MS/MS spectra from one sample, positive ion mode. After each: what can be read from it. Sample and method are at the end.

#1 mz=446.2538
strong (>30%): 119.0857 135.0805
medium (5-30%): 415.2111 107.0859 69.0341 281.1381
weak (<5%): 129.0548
C25H36NO6+; most likely C25H32O6 as [M+NH4]+. No structure assigned. Estimated probability 0.89. CE 30.
Candidates for C25H32O6 [M+NH4]+, with the chance of each: Cc1ccc(C2OC(C(O)CO)C3OC(c4ccc(C)c(C)c4)OC(C)C3O2)cc1C, p=0.13; Cc1ccc(C2OC3COC(c4ccc(C(C)C)cc4)OC3C(C(O)CO)O2)cc1C, p=0.09; Cc1ccc(C2OCC3OC(c4ccc(C(C)C)cc4)OC(C(O)CO)C3O2)cc1C, p=0.05; not listed, p=0.73
Fragment ions: 69.0341 = C4H5O+; 107.0859 = C8H11+; 119.0857 = C9H11+; 135.0805 = C9H11O+; 281.1381 = C15H21O5+

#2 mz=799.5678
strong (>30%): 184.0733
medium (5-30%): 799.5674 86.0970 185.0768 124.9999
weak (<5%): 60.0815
Probably PC 36:4;O, C44H80NO9P, as [M+H]+. What was isolated is the M+1 isotope of that ion. Estimated probability 0.89. CE 30.

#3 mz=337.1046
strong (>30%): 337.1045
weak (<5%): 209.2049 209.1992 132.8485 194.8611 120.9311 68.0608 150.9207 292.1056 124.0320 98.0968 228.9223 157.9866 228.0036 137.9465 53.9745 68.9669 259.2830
Best ion formula, uncertain: C15H22KO6+. Another ion of the same compound would help confirm this. CE 30.

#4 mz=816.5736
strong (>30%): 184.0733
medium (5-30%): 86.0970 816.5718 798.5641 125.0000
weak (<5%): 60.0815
Best ion formula, uncertain: C44H83NO10P+. Class: Glycerophospholipids. Estimated probability 0.81. CE 30.
Fragment ions: 60.0815 = C3H10N+; 86.0970 = C5H12N+; 125.0000 = C2H6O4P+; 184.0733 = C5H15NO4P+; 798.5641 = C44H81NO9P+; 816.5718 = C44H83NO10P+ (precursor)

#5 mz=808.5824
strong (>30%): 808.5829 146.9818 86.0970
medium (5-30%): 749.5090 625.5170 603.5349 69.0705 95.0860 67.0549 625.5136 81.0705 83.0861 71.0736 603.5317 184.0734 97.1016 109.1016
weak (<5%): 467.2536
C44H84NNaO8P+; most likely C44H84NO8P as [M+Na]+. No structure assigned. Class: Glycerophospholipids. Estimated probability 0.79. CE 30.
Fragment ions: 67.0549 = C5H7+; 69.0705 = C5H9+; 81.0705 = C6H9+; 83.0861 = C6H11+; 86.0970 = C5H12N+; 95.0860 = C7H11+; 97.1016 = C7H13+; 109.1016 = C8H13+; 146.9818 = C2H5NaO4P+; 467.2536 = C23H41NaO6P+; 749.5090 = C41H75NaO8P+; 808.5829 = C44H84NNaO8P+ (precursor)

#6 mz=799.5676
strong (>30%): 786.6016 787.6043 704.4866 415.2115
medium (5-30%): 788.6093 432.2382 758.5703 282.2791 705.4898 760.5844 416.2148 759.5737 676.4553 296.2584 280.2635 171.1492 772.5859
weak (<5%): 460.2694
Composition C44H81NO9P+; not identified further. What was isolated is the M+1 isotope of that ion.

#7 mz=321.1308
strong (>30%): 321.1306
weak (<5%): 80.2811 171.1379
Composition C15H22NaO6+; not identified further. Another ion of the same compound would help confirm this. CE 30.

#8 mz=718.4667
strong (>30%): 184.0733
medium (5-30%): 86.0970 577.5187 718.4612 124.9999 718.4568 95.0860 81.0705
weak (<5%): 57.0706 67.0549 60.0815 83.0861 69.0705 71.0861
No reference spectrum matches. Ranked ion formulas (unconfirmed): C37H69NO10P+ 0.24. Small ions: 95.0860 C7H11+, 86.0970 C5H12N+, 81.0705 C6H9+. CE 30.

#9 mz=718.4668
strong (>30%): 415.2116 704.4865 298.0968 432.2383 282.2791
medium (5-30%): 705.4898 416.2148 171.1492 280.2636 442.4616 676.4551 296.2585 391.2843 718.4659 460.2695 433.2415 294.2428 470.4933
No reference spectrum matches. Formula: undetermined. Small ions: 171.1492 C9H19N2O+.

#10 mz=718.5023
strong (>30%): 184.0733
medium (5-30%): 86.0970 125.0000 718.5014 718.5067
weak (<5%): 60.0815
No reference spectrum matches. Ranked ion formulas (unconfirmed): C38H73NO9P+ 0.66. If right, neutral C38H72NO9P, [M+H]+. Under C38H73NO9P+: main product ions: 184.0733 C5H15NO4P+, 125.0000 C2H6O4P+, 86.0970 C5H12N+, 60.0815 C3H10N+. CE 30.

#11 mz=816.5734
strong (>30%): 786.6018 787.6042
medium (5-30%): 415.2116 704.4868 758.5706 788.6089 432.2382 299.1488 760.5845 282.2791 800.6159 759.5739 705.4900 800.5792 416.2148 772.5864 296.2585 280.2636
Best ion formula, uncertain: C44H83NO10P+. This scan alone may not settle the call. Much of the strong signal is not assigned to this ion.

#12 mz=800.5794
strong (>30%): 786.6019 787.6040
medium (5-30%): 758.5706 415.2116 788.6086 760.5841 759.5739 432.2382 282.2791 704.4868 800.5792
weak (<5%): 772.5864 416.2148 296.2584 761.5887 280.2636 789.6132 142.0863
Best ion formula, uncertain: C44H83NO9P+. This scan alone may not settle the call. Much of the strong signal is not assigned to this ion.

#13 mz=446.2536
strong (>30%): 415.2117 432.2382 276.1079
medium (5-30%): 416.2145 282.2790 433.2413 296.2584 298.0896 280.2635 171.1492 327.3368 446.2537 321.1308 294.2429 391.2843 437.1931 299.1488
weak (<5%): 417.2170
Composition C25H36NO6+; not identified further. This scan alone may not settle the call. Estimated probability 0.98.
Fragment ions: 294.2429 = C18H32NO2+; 299.1488 = C15H23O6+; 415.2117 = C24H31O6+; 432.2382 = C24H34NO6+; 446.2537 = C25H36NO6+ (precursor)

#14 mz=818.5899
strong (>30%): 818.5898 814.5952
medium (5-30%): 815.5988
Composition C44H85NO10P+; not identified further. This scan alone may not settle the call.

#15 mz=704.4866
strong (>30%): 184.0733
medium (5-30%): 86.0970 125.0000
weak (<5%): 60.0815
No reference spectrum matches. Ranked ion formulas (unconfirmed): C37H71NO9P+ 0.52. If right, neutral C37H70NO9P, [M+H]+. Under C37H71NO9P+: assigned ions: 184.0733 C5H15NO4P+, 125.0000 C2H6O4P+, 86.0970 C5H12N+. CE 30.
